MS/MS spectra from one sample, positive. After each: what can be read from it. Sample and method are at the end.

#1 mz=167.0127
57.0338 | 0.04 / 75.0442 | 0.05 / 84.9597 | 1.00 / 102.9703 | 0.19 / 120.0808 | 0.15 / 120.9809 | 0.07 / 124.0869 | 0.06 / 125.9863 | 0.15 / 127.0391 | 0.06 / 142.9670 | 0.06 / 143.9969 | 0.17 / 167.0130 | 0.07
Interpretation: Likely inorganic or metal-containing ion. Eluted at 359 s.

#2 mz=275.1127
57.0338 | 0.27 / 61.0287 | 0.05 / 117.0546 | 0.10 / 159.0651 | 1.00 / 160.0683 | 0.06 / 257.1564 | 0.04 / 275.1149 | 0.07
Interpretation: Ion formula probably C12H19O7+. This spectrum alone may not be enough to confirm it. Eluted at 337 s.
Peak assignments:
  275.1149 C12H19O7+ precursor
  159.0651 C7H11O4+
  117.0546 C5H9O3+
  61.0287 C2H5O2+
  57.0338 C3H5O+

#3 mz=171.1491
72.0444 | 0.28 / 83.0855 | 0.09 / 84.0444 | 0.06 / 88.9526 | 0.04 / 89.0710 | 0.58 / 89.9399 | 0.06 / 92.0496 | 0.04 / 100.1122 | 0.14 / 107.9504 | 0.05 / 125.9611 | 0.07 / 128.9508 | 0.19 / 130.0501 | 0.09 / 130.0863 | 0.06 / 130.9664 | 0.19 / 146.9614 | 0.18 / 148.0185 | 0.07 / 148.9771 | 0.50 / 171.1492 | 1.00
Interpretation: [M+H]+ of C9H18N2O; a weak lead is 3-Cyclohexyl-1,1-dimethylurea, CN(C)C(=O)NC1CCCCC1 or something close to it. Eluted at 340 s.

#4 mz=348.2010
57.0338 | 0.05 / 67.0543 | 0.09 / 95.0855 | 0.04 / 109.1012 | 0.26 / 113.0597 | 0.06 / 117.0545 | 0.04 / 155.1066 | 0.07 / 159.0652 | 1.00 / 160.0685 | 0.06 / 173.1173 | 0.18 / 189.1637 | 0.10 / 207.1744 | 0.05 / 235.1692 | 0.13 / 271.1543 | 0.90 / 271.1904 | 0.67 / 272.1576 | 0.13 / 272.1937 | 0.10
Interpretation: Ion formula probably C16H30NO7+. Eluted at 343 s.
Peak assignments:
  271.1904 C15H27O4+ (CH3NO3 lost)
  271.1543 C14H23O5+ (C2H7NO2 lost)
  235.1692 C15H23O2+
  207.1744 C14H23O+
  189.1637 C14H21+
  173.1173 C9H17O3+
  159.0652 C7H11O4+
  155.1066 C9H15O2+
  117.0545 C5H9O3+
  113.0597 C6H9O2+
  109.1012 C8H13+
  95.0855 C7H11+
  67.0543 C5H7+
  57.0338 C3H5O+

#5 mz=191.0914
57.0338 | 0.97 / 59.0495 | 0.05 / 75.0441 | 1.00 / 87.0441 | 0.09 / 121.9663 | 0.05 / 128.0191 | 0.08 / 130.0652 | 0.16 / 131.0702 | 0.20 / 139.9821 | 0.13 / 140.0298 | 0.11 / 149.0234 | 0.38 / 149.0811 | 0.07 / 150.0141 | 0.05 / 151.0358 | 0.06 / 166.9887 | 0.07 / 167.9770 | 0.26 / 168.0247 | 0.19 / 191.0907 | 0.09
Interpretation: C8H15O5+; most likely C8H14O5 as [M+H]+. No structure assigned. Eluted at 349 s.
Peak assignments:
  191.0907 C8H15O5+ precursor
  149.0811 C6H13O4+ (C2H2O lost)
  131.0702 C6H11O3+ (C2H4O2 lost)
  87.0441 C4H7O2+
  75.0441 C3H7O2+
  59.0495 C3H7O+
  57.0338 C3H5O+

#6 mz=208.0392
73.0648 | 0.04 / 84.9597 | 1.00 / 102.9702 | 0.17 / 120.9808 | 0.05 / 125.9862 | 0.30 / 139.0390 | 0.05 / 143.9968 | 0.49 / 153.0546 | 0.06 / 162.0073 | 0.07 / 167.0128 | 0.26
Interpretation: Probably not a sample metabolite as such: calcium adduct ion, CaC7H10N3O2+. Eluted at 342 s.

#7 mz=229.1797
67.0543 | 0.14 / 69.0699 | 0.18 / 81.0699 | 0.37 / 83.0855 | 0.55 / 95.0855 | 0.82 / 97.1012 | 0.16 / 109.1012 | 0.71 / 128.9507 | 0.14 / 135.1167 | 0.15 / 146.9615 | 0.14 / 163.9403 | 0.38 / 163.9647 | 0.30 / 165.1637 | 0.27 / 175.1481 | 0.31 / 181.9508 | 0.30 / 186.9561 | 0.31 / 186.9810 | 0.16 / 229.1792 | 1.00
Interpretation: C13H25O3+; most likely C13H24O3 as [M+H]+. No structure assigned. Eluted at 343 s.
Peak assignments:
  229.1792 C13H25O3+ precursor
  175.1481 C13H19+ (3 H2O lost)
  165.1637 C12H21+ (CH2O2 + H2O lost)
  135.1167 C10H15+ (C3H10O3 lost)
  109.1012 C8H13+
  97.1012 C7H13+
  95.0855 C7H11+
  83.0855 C6H11+
  81.0699 C6H9+
  69.0699 C5H9+
  67.0543 C5H7+
Structure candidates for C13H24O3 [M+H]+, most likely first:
  12-keto tridecanoic acid, CC(=O)CCCCCCCCCCC(=O)O (0.15)
  none of these (0.85)

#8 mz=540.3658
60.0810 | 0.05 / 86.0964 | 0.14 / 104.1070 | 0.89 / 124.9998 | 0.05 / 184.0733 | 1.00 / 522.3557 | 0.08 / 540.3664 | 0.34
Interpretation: C26H55NO8P+; most likely C26H54NO8P as [M+H]+. No structure assigned. Class: Glycerophospholipids. Eluted at 345 s.
Peak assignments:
  540.3664 C26H55NO8P+ precursor
  522.3557 C26H53NO7P+ (H2O lost)
  184.0733 C5H15NO4P+
  124.9998 C2H6O4P+
  104.1070 C5H14NO+
  86.0964 C5H12N+
  60.0810 C3H10N+

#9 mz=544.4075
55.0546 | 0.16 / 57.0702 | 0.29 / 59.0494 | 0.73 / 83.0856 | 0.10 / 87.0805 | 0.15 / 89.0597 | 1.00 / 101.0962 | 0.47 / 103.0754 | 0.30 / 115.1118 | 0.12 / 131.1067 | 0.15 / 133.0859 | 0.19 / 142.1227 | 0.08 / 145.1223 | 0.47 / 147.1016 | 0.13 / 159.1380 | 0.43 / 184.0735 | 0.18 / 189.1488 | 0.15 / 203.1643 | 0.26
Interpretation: Ion formula probably C26H58NO10+. This scan alone may not settle the call. Eluted at 340 s.
Peak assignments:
  203.1643 C11H23O3+
  189.1488 C10H21O3+
  184.0735 C9H12O4+•
  159.1380 C9H19O2+
  147.1016 C7H15O3+
  145.1223 C8H17O2+
  133.0859 C6H13O3+
  131.1067 C7H15O2+
  115.1118 C7H15O+
  103.0754 C5H11O2+
  101.0962 C6H13O+
  89.0597 C4H9O2+
  87.0805 C5H11O+
  83.0856 C6H11+
  59.0494 C3H7O+
  57.0702 C4H9+
  55.0546 C4H7+
Structure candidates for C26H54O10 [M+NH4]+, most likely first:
  CCCCOCCOCCOCCOCCOCCOCCOCCOCCOCCOCCCC (0.35)
  none of these (0.65)

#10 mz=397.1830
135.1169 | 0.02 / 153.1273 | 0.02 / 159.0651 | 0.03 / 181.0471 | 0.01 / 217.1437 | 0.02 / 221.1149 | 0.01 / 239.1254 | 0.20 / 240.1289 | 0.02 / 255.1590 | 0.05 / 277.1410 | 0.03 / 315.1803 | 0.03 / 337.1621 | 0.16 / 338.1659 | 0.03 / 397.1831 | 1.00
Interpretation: C18H30NaO8+; most likely C18H30O8 as [M+Na]+. No structure assigned. Class: Glycerolipids. Eluted at 351 s.
Peak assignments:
  397.1831 C18H30NaO8+ precursor
  337.1621 C16H26NaO6+ (C2H4O2 lost)
  315.1803 C16H27O6+ (C2H3NaO2 lost)
  277.1410 C14H22NaO4+
  255.1590 C14H23O4+
  239.1254 C11H20NaO4+
  221.1149 C11H18NaO3+
  217.1437 C11H21O4+
  181.0471 C7H10NaO4+
  159.0651 C7H11O4+
  153.1273 C10H17O+
  135.1169 C10H15+

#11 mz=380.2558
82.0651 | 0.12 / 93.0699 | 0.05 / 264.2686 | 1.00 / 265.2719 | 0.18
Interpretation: Probably SPBP 18:1;O2, C18H38NO5P, as [M+H]+. Some main peaks are unassigned, so the spectrum may be mixed. Eluted at 357 s.

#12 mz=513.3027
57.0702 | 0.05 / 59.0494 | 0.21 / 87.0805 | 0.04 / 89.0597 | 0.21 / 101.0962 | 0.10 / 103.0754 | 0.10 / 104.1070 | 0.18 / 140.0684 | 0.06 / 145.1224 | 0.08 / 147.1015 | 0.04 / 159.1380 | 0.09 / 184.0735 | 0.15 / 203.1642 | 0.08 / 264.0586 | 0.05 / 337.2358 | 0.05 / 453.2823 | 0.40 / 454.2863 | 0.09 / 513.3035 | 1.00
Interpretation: Ranked ion formulas (unconfirmed): C22H45N2O11+ 0.23. Precursor loses C2H4O2 to 453.2823. Fragments with one fitting formula: 159.1380 C9H19O2+, 147.1015 C7H15O3+, 145.1224 C8H17O2+, 104.1070 C5H14NO+, 103.0754 C5H11O2+, 101.0962 C6H13O+, 89.0597 C4H9O2+, 87.0805 C5H11O+, 59.0494 C3H7O+, 57.0702 C4H9+. Possible markers: 104.1070 (choline), 89.0597 (polyethylene glycol unit). Eluted at 359 s.

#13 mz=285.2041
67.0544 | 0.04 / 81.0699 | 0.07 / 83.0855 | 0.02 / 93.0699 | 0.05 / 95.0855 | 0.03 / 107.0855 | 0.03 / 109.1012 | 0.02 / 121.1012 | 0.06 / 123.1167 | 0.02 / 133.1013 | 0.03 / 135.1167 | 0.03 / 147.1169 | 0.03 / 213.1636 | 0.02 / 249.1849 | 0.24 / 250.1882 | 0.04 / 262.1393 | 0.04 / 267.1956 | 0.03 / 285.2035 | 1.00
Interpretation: Fragments with one fitting formula: 135.1167 C10H15+, 123.1167 C9H15+, 121.1012 C9H13+, 109.1012 C8H13+, 107.0855 C8H11+, 95.0855 C7H11+, 93.0699 C7H9+, 83.0855 C6H11+, 81.0699 C6H9+, 67.0544 C5H7+. Eluted at 355 s.

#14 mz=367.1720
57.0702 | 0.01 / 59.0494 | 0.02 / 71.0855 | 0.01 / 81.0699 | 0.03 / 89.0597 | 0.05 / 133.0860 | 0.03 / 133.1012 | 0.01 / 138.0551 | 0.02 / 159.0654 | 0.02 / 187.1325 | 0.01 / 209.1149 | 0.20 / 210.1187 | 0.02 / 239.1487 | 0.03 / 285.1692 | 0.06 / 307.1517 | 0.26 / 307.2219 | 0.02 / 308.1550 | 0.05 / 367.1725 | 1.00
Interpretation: Ion formula probably C17H28NaO7+. Eluted at 359 s.
Peak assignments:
  367.1725 C17H28NaO7+ precursor
  307.1517 C15H24NaO5+ (C2H4O2 lost)
  285.1692 C15H25O5+ (C2H3NaO2 lost)
  239.1487 C10H23O6+
  209.1149 C10H18NaO3+
  187.1325 C10H19O3+
  159.0654 C7H11O4+
  133.1012 C10H13+
  133.0860 C6H13O3+
  89.0597 C4H9O2+
  81.0699 C6H9+
  71.0855 C5H11+
  59.0494 C3H7O+
  57.0702 C4H9+

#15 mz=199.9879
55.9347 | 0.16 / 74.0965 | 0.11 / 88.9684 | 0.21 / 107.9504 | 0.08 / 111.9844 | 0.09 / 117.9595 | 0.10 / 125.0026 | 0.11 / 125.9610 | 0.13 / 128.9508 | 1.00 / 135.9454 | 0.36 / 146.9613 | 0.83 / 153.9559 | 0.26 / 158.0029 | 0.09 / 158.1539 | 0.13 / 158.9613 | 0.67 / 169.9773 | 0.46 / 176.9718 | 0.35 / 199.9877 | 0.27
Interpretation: Probably not a sample metabolite as such: iron adduct ion, FeC5H8N2O3+. Eluted at 346 s.

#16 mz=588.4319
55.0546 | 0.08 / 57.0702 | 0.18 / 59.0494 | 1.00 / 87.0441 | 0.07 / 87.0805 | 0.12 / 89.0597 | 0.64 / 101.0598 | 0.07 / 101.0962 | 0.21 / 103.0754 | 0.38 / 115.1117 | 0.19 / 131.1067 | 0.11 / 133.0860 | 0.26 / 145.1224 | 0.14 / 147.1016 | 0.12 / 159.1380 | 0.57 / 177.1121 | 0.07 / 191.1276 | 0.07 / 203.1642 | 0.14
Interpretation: C28H62NO11+; most likely C28H58O11 as [M+NH4]+. No structure assigned. Class: Organooxygen compounds. Eluted at 343 s.
Peak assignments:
  203.1642 C11H23O3+
  191.1276 C9H19O4+
  177.1121 C8H17O4+
  159.1380 C9H19O2+
  147.1016 C7H15O3+
  145.1224 C8H17O2+
  133.0860 C6H13O3+
  131.1067 C7H15O2+
  115.1117 C7H15O+
  103.0754 C5H11O2+
  101.0962 C6H13O+
  101.0598 C5H9O2+
  89.0597 C4H9O2+
  87.0805 C5H11O+
  87.0441 C4H7O2+
  59.0494 C3H7O+
  57.0702 C4H9+
  55.0546 C4H7+
Structure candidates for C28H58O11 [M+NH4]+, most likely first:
  CCCCOCCOCCOCCOCCOCCOCCOCCOCCOCCOCCOCCCC (0.22)
  none of these (0.78)

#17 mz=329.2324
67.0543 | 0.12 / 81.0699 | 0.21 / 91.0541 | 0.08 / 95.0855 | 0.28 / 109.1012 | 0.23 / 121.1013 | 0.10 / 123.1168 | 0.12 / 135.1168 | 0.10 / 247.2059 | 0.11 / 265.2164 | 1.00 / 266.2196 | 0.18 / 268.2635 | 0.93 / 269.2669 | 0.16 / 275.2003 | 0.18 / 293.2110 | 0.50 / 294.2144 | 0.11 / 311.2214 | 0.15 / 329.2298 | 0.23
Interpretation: Ion formula probably C18H33O5+. Eluted at 348 s.
Peak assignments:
  329.2298 C18H33O5+ precursor
  311.2214 C18H31O4+ (H2O lost)
  293.2110 C18H29O3+ (2 H2O lost)
  275.2003 C18H27O2+ (3 H2O lost)
  265.2164 C17H29O2+ (CH2O2 + H2O lost)
  247.2059 C17H27O+ (CH6O4 lost)
  135.1168 C10H15+
  123.1168 C9H15+
  121.1013 C9H13+
  109.1012 C8H13+
  95.0855 C7H11+
  91.0541 C7H7+
  81.0699 C6H9+
  67.0543 C5H7+

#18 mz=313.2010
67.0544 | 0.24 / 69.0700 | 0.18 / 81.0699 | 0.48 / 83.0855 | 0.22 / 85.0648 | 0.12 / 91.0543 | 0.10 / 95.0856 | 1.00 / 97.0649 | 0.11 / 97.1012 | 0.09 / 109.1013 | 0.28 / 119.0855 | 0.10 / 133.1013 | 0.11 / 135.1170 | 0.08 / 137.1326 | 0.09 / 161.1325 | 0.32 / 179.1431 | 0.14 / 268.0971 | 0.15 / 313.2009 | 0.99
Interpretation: Ion formula probably C17H29O5+. Eluted at 358 s.
Peak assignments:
  313.2009 C17H29O5+ precursor
  179.1431 C12H19O+
  161.1325 C12H17+
  137.1326 C10H17+
  135.1170 C10H15+
  133.1013 C10H13+
  119.0855 C9H11+
  109.1013 C8H13+
  97.1012 C7H13+
  97.0649 C6H9O+
  95.0856 C7H11+
  91.0543 C7H7+
  85.0648 C5H9O+
  83.0855 C6H11+
  81.0699 C6H9+
  69.0700 C5H9+
  67.0544 C5H7+

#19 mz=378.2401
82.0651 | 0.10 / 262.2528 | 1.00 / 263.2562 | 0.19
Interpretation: Ion formula C18H37NO5P+; adduct and structure open. Eluted at 337 s.

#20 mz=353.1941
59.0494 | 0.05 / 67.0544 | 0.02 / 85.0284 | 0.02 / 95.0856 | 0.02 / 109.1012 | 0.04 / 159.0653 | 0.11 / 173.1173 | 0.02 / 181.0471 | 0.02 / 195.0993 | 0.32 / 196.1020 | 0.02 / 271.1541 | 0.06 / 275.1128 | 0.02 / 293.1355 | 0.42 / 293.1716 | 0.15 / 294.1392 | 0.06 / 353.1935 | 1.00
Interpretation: Fragments with one fitting formula: 173.1173 C9H17O3+, 159.0653 C7H11O4+, 109.1012 C8H13+, 85.0284 C4H5O2+, 59.0494 C3H7O+. Eluted at 344 s.

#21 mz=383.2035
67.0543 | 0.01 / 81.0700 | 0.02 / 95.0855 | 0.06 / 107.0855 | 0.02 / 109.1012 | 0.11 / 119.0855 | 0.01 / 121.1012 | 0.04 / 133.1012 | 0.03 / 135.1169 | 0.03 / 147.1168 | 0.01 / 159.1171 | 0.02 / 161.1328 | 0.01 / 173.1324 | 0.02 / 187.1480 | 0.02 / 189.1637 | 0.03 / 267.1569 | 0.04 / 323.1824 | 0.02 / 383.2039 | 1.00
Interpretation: Ranked ion formulas (unconfirmed): C18H32NaO7+ 0.23. Precursor loses C2H4O2 to 323.1824. Fragments with one fitting formula: 173.1324 C13H17+, 161.1328 C12H17+, 159.1171 C12H15+, 147.1168 C11H15+, 135.1169 C10H15+, 133.1012 C10H13+, 121.1012 C9H13+, 119.0855 C9H11+, 109.1012 C8H13+, 107.0855 C8H11+, 95.0855 C7H11+, 81.0700 C6H9+, 67.0543 C5H7+. Eluted at 346 s.

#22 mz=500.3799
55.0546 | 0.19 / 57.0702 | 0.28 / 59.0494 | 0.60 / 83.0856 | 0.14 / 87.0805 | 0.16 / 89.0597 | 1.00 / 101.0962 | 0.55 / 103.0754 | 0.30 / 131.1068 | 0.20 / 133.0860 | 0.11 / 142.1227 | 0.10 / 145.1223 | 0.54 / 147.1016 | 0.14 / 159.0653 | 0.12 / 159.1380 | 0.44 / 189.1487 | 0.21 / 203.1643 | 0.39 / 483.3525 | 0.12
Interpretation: [M+NH4]+ of C24H50O9; a weak lead is CCCCOCCOCCOCCOCCOCCOCCOCCOCCOCCCC or something close to it. Class: Organooxygen compounds. Eluted at 339 s.
Peak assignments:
  483.3525 C24H51O9+ (NH3 lost)
  203.1643 C11H23O3+
  189.1487 C10H21O3+
  159.1380 C9H19O2+
  159.0653 C7H11O4+
  147.1016 C7H15O3+
  145.1223 C8H17O2+
  133.0860 C6H13O3+
  131.1068 C7H15O2+
  103.0754 C5H11O2+
  101.0962 C6H13O+
  89.0597 C4H9O2+
  87.0805 C5H11O+
  83.0856 C6H11+
  59.0494 C3H7O+
  57.0702 C4H9+
  55.0546 C4H7+
Structure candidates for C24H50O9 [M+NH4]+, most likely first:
  CCCCOCCOCCOCCOCCOCCOCCOCCOCCOCCCC (0.28)
  CCCCOCCOCCOCC(C)OCC(C)OCC(C)OCC(C)OCCOCCO (in silico) (0.03)
  none of these (0.69)

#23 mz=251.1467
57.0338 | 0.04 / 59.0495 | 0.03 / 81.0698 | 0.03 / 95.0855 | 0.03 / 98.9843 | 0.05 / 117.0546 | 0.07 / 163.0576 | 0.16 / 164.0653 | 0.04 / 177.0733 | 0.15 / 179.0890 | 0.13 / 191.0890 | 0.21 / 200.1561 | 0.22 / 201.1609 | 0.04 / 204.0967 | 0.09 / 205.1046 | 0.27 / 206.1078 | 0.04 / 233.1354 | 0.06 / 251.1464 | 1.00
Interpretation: Ion formula probably C15H23OS+. Eluted at 350 s.
Peak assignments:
  251.1464 C15H23OS+ precursor
  233.1354 C15H21S+ (H2O lost)
  205.1046 C13H17S+ (C2H6O lost)
  204.0967 C13H16S+•
  200.1561 C15H20+•
  191.0890 C12H15S+ (C3H8O lost)
  179.0890 C11H15S+ (C4H8O lost)
  177.0733 C11H13S+ (C4H10O lost)
  164.0653 C10H12S+•
  163.0576 C10H11S+ (C5H12O lost)
  95.0855 C7H11+
  81.0698 C6H9+
  59.0495 C3H7O+
  57.0338 C3H5O+

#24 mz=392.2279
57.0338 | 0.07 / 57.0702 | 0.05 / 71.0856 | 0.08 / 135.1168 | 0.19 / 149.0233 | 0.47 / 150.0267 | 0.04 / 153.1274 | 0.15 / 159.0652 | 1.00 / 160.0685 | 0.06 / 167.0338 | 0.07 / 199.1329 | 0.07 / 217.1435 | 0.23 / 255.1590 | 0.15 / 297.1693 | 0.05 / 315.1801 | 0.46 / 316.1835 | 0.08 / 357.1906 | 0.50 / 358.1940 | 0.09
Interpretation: Ion formula probably C18H34NO8+. Eluted at 352 s.
Peak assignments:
  357.1906 C18H29O7+ (H2O + NH3 lost)
  315.1801 C16H27O6+ (C2H7NO2 lost)
  297.1693 C16H25O5+ (C2H9NO3 lost)
  255.1590 C14H23O4+
  217.1435 C11H21O4+
  199.1329 C11H19O3+
  167.0338 C8H7O4+
  159.0652 C7H11O4+
  153.1274 C10H17O+
  149.0233 C8H5O3+
  135.1168 C10H15+
  71.0856 C5H11+
  57.0702 C4H9+
  57.0338 C3H5O+

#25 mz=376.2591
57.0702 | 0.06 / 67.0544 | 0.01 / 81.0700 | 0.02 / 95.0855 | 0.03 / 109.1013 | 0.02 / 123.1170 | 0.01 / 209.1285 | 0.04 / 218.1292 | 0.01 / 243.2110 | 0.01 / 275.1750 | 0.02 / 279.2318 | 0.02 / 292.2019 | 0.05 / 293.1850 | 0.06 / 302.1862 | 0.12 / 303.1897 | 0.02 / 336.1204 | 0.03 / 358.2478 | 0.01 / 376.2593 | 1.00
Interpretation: Likely CC(C)(C)C(=O)Nc1cc(NC(=O)C(C)(C)C)cc(NC(=O)C(C)(C)C)c1 (C21H33N3O3, [M+H]+). Eluted at 358 s.
Peak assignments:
  376.2593 C21H34N3O3+ precursor
  358.2478 C21H32N3O2+ (H2O lost)
  302.1862 C17H24N3O2+ (C4H10O lost)
  293.1850 C16H25N2O3+ (C5H9N lost)
  292.2019 C16H26N3O2+ (*Nc1cc(NC(=O)C(C)(C)C)cc(NC(=O)C(C)(C)C)c1)
  279.2318 C18H31O2+ (C3H3N3O lost)
  275.1750 C16H23N2O2+ (*c1cc(NC(=O)C(C)(C)C)cc(NC(=O)C(C)(C)C)c1)
  243.2110 C18H27+
  218.1292 C12H16N3O+
  209.1285 C11H17N2O2+
  123.1170 C9H15+
  109.1013 C8H13+
  95.0855 C7H11+
  81.0700 C6H9+
  67.0544 C5H7+
  57.0702 C4H9+ (*C(C)(C)C)
Structure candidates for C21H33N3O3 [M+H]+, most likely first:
  CC(C)(C)C(=O)Nc1cc(NC(=O)C(C)(C)C)cc(NC(=O)C(C)(C)C)c1 (0.73)
  none of these (0.27)

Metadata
Organism or sample type: Baboon
MS platform: Q Exactive
Preparation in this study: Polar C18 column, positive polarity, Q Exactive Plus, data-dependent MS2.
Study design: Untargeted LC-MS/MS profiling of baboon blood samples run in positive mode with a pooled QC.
Run details: material: blood; method: Polar C18, positive polarity, Q Exactive Plus, ddMS2
Title: UTEP Baboon Blood Polar-C18 Positive-Polarity QExactivePlus ddMS2
